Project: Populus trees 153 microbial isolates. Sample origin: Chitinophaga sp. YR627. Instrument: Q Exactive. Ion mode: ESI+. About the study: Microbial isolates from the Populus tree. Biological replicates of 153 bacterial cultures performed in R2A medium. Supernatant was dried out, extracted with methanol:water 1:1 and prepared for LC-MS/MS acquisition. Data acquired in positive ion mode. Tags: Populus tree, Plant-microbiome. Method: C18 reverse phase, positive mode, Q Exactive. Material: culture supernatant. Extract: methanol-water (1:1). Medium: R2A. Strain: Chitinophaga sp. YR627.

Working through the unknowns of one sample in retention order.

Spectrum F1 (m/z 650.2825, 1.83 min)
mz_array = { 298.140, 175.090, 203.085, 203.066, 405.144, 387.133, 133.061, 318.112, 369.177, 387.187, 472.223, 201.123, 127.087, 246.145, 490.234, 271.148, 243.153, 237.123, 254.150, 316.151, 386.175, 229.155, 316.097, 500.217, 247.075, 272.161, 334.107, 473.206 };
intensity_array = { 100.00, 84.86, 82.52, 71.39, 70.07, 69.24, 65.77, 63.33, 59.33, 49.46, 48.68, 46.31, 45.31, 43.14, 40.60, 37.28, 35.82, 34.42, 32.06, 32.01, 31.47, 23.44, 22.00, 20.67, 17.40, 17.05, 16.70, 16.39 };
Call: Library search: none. No formula scored well. By mass alone: 127.087 C6H11N2O+.

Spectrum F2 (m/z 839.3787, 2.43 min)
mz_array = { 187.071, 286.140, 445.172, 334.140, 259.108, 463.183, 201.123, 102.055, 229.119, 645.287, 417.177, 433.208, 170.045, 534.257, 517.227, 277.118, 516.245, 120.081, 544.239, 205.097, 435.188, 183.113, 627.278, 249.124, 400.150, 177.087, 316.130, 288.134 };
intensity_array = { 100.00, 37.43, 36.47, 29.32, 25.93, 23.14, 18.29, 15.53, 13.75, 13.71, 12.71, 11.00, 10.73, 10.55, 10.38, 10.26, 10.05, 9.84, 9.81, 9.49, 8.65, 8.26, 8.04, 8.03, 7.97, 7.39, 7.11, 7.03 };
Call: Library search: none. No formula scored well. By mass alone: 120.081 C8H10N+, 102.055 C4H8NO2+.

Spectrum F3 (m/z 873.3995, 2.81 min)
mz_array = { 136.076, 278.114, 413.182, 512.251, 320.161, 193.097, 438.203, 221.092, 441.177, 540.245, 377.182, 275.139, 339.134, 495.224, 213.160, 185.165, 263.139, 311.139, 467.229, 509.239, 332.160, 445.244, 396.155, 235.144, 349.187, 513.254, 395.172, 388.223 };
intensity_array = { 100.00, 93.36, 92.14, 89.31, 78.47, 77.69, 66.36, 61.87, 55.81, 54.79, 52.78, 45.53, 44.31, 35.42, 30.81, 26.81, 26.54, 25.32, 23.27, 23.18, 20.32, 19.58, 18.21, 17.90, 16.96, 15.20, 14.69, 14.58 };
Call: Best ion formula, uncertain: C40H57N8O14+. (p = 0.62).
Peak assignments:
m/z 396.155 C21H22N3O5+
m/z 339.134 C19H19N2O4+
m/z 332.160 C17H22N3O4+
m/z 320.161 C16H22N3O4+
m/z 311.139 C18H19N2O3+
m/z 278.114 C13H16N3O4+
m/z 275.139 C15H19N2O3+
m/z 263.139 C14H19N2O3+
m/z 235.144 C13H19N2O2+
m/z 221.092 C11H13N2O3+
m/z 213.160 C11H21N2O2+
m/z 193.097 C10H13N2O2+
m/z 185.165 C10H21N2O+
m/z 136.076 C8H10NO+

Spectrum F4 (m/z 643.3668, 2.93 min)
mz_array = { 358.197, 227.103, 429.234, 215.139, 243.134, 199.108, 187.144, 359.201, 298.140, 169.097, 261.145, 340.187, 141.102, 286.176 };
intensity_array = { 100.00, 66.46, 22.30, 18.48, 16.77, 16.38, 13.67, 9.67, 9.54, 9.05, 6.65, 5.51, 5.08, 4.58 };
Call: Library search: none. Candidate ion formulas, none certain: C29H51N6O10+ (98% of fragment height). By mass alone: 169.097 C8H13N2O2+, 141.102 C7H13N2O+.

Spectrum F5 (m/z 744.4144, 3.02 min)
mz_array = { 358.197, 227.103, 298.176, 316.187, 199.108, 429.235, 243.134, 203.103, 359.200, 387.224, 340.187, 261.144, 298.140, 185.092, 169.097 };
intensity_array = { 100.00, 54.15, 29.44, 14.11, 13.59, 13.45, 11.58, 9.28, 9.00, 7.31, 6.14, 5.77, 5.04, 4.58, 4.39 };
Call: Best ion formula, uncertain: C33H58N7O12+. (p = 0.54).
Peak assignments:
m/z 358.197 C16H28N3O6+
m/z 298.176 C14H24N3O4+
m/z 298.140 C13H20N3O5+
m/z 261.144 C11H21N2O5+
m/z 243.134 C11H19N2O4+
m/z 227.103 C10H15N2O4+
m/z 203.103 C8H15N2O4+
m/z 199.108 C9H15N2O3+
m/z 185.092 C8H13N2O3+
m/z 169.097 C8H13N2O2+

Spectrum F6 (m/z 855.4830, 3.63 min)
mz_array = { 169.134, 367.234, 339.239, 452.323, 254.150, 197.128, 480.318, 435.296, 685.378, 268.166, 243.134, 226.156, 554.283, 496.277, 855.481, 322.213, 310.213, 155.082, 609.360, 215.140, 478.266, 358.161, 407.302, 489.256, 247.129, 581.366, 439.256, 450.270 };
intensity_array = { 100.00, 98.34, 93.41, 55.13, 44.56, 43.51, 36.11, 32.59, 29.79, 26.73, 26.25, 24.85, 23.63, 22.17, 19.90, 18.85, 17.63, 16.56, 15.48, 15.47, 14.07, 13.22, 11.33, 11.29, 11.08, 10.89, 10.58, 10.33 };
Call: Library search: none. No formula scored well. By mass alone: 169.134 C9H17N2O+, 155.082 C7H11N2O2+.

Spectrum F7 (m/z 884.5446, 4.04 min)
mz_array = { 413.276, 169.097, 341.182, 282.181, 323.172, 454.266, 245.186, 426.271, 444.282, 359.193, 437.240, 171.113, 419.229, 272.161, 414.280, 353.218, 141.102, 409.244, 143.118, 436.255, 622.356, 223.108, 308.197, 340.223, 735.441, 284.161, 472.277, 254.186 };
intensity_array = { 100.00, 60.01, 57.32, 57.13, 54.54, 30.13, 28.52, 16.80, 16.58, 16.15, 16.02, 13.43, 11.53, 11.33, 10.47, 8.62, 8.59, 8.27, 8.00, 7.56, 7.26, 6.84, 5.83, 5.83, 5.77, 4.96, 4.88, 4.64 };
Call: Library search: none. No formula scored well. By mass alone: 171.113 C8H15N2O2+, 169.097 C8H13N2O2+, 143.118 C7H15N2O+, 141.102 C7H13N2O+.

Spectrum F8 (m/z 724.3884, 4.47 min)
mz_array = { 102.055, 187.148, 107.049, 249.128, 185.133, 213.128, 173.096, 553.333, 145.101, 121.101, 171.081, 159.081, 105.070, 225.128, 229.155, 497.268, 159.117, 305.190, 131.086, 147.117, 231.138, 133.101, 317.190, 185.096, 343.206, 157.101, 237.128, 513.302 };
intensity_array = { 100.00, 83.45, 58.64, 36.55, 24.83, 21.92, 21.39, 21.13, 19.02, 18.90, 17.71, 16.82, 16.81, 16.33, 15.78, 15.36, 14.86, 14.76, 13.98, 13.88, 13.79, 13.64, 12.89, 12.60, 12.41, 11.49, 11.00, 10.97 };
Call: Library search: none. No formula scored well. By mass alone: 159.117 C12H15+, 157.101 C12H13+, 147.117 C11H15+, 145.101 C11H13+, 133.101 C10H13+, 131.086 C10H11+, 121.101 C9H13+, 107.049 C7H7O+, 105.070 C8H9+, 102.055 C4H8NO2+.

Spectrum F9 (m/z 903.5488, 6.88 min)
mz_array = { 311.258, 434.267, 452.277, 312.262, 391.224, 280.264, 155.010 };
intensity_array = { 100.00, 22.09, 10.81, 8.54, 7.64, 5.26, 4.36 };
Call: Best ion formula, uncertain: C42H85N2O14P2+. (p = 0.82).
Peak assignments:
m/z 452.277 C21H43NO7P+
m/z 434.267 C21H41NO6P+
m/z 311.258 C19H35O3+
m/z 280.264 C18H34NO+
m/z 155.010 C3H8O5P+

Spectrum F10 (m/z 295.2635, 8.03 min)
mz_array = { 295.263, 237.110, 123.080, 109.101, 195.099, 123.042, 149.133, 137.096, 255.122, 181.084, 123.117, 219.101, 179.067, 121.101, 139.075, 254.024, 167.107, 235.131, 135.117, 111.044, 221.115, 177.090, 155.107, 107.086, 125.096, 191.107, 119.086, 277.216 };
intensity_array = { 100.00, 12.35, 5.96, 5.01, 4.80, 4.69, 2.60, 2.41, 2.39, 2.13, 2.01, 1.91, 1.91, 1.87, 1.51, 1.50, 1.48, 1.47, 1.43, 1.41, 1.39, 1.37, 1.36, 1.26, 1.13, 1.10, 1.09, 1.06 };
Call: Best ion formula, uncertain: C19H35O2+.
